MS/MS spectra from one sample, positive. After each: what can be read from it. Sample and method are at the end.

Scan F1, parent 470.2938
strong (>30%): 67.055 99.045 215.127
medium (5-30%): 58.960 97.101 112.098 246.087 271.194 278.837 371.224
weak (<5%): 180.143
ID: By mass alone: 99.045 C5H7O2+, 97.101 C7H13+, 67.055 C5H7+. tR 3.7 min.

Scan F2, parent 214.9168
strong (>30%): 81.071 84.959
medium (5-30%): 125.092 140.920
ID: Best ion formula, uncertain: C3H2Cl2N2O3P+. This scan alone may not settle the call. Some main peaks are unassigned, so the spectrum may be mixed. tR 3.7 min.

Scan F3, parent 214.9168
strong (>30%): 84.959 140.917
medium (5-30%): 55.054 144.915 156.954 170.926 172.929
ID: Reads as inorganic or metal-containing ion. tR 3.7 min.

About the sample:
Listed for the study as a whole: Tolypocladium inflatum, Tolypocladium geodes, Tolypocladium cylindrosporum, Tolypocladium tundrense
Instrument: 6545 Q-TOF LC/MS
Preparation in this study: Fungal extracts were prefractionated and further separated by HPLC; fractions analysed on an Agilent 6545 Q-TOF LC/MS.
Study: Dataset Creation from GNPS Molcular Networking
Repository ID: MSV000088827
